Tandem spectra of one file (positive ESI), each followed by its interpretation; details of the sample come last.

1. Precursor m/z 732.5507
184.0382(100) = C11H6NO2+
672.6617(3)
674.7045(3)
714.0515(5)
714.7740(18)
715.5859(10)
Annotation?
Tentative composition C40H79NO8P+. Likely class: Glycerophospholipids. Elutes at 4577 s.

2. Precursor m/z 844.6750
184.0433(100)
184.9818(6)
659.7064(13) = C46H91O+
703.4209(3)
759.5347(2)
782.2086(2)
784.5751(6)
785.8274(4)
786.8555(3)
799.7837(2)
808.8527(4)
810.0787(3)
826.7512(32)
827.4564(5)
828.0914(3)
What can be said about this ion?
Tentative composition C48H95NO8P+. Likely class: Glycerophospholipids. Elutes at 4662 s.

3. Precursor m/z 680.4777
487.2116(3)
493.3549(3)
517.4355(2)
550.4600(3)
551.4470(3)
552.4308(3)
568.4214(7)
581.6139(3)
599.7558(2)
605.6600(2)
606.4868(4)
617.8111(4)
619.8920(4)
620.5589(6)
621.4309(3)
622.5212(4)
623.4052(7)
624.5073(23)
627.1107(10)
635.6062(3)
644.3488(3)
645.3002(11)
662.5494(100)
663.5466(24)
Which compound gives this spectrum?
Tentative composition C42H67NO4P+. This ion alone may not settle the call. Some main peaks are unassigned, so the spectrum may be mixed. Elutes at 4726 s.

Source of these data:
Organism or sample type: Mus musculus
Instrument: LTQ Orbitrap Velos Pro
Study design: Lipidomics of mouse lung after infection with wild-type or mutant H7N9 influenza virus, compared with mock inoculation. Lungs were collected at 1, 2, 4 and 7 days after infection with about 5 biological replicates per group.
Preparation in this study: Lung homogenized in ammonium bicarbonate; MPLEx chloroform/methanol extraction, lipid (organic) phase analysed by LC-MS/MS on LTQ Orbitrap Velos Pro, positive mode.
Run details: material: lung; method: lipidomics LC-MS/MS positive mode, LTQ Orbitrap Velos Pro; time: 7 days
Study: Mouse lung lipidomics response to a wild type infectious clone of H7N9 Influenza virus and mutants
